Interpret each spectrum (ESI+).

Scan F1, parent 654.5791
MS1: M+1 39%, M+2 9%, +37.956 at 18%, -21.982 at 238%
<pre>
(81.0703,1) [C6H9+]
(95.0857,1) [C7H11+]
(313.2728,1)
(314.2761,1)
(341.3049,1) [C21H41O3+]
(342.3077,1)
(636.5833,1)
(654.5777,100) [C41H77NNaO3+ precursor]
</pre>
Tentatively the lipid Cer 41:3;O2 (C41H77NO3, [M+Na]+). Another ion of the same compound would help confirm this. Confidence 0.54. Elutes at 11.8 min. Collision energy 25.

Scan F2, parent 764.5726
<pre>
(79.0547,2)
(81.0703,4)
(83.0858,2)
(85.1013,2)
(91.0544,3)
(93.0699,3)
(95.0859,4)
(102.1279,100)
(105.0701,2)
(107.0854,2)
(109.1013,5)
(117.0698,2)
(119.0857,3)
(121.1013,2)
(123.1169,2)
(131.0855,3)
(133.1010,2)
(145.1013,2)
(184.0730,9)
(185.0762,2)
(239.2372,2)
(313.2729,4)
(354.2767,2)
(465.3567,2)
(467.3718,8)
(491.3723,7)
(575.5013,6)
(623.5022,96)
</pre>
Fragments with one fitting formula: 109.1013 C8H13+, 102.1279 C6H16N+. No formula scored well. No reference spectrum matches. The spectrum may be mixed. Elutes at 11.8 min. Collision energy 25.

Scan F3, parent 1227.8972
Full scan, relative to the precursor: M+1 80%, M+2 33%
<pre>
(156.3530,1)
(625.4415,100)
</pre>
The ion is C74H124NaO12+. Another ion of the same compound would help confirm this. Some main peaks are unassigned, so the spectrum may be mixed. Elutes at 11.8 min. Collision energy 25.

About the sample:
Species: Mus musculus
Instrument: Thermo Q Exactive Plus Orbitrap
Material: liver
Method: positive mode, reversed phase C18
Genotype: wild type
Treatment: 24 h fasting, no NAC
Sample: chromatography: Reversed phase; ACQUITY UPLC CSH C18 (100 x 2.1mm,1.7um)
Project: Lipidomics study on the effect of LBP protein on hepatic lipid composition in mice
